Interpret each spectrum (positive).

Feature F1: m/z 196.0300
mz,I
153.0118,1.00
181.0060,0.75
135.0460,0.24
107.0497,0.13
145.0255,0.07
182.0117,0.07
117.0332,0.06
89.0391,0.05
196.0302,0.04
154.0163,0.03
No annotation. Observed at 3.3 min.

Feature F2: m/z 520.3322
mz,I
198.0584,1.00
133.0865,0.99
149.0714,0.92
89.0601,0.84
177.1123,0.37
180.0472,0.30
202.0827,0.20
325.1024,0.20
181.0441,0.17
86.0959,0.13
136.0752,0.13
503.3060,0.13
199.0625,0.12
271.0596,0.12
Ion formula C22H50NO12+; adduct and structure open. Observed at 3.4 min.

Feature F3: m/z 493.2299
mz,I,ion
182.0809,1.00,C9H12NO3+
136.0758,0.90,C8H10NO+
215.1380,0.76,
197.1299,0.65,
86.0966,0.41,C5H12N+
269.1114,0.35,
173.1279,0.34,C8H17N2O2+
165.0534,0.30,C7H7N3O2+•
120.0803,0.29,C8H10N+
223.1076,0.26,C11H15N2O3+
201.1236,0.23,C9H17N2O3+
312.1544,0.20,
249.1236,0.18,C13H17N2O3+
119.0493,0.17,C8H7O+
Best ion formula, uncertain: C23H33N4O8+. Observed at 3.3 min.

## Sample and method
Organism or sample type: Acinonyx jubatus
Instrument: maXis
Health: healthy
Treatment: Special Beef diet
Material: feces
Dataset: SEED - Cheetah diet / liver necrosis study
